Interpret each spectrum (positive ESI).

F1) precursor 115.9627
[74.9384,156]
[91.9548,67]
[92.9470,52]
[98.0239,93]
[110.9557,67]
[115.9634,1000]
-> Reads as inorganic or metal-containing ion. This scan alone may not settle the call. Estimated probability 0.61. Elutes at 715 s.

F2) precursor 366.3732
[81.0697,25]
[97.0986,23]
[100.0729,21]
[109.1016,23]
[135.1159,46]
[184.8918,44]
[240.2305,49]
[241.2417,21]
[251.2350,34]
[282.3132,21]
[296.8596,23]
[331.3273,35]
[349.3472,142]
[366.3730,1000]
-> Tentative composition C24H48NO+. Elutes at 733 s.

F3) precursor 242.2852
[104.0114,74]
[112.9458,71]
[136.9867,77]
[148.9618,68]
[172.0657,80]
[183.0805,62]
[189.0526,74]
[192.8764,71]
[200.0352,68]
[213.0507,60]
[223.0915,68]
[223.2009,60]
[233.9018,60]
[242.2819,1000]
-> Tentative composition C16H36N+. This scan alone may not settle the call. Elutes at 754 s.

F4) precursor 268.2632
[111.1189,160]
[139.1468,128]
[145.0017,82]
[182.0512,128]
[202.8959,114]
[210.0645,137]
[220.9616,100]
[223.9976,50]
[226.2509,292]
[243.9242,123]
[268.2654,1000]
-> Tentative composition C17H34NO+. Elutes at 770 s.

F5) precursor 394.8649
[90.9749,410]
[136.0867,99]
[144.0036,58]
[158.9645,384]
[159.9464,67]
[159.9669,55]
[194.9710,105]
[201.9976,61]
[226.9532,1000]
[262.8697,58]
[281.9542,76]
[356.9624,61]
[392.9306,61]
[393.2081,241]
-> Reads as inorganic or metal-containing ion. Estimated probability 0.80. Elutes at 865 s.

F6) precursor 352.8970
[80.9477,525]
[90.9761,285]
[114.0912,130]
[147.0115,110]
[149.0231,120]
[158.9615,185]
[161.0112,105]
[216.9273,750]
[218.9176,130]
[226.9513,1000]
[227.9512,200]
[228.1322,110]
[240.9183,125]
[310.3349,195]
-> Reads as inorganic or metal-containing ion. Estimated probability 0.80. Elutes at 869 s.

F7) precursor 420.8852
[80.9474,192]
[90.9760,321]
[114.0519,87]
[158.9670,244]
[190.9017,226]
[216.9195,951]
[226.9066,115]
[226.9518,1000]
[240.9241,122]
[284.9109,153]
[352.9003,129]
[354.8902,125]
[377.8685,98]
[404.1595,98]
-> Reads as inorganic or metal-containing ion. This scan alone may not settle the call. Estimated probability 0.78. Elutes at 871 s.

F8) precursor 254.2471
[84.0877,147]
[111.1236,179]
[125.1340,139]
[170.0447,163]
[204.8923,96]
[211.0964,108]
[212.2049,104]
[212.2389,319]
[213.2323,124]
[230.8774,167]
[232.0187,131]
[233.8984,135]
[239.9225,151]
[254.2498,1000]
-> Tentative composition C16H32NO+. Much of the strong signal is not assigned to this ion. Elutes at 878 s.

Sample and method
Organism or sample type: Citrus sinensis
Acquired on: maXis 4G
Preparation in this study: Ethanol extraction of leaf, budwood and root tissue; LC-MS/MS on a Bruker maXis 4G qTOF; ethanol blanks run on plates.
Sample metadata: health: Non-Survivor; extract: ethanol; genotype: rootstock 897 (Cleo x Flying Dragon Trifoliate); setting: orchard grove; strain: Ruby Red scion; disease rating: 3; material: Budwood
Project: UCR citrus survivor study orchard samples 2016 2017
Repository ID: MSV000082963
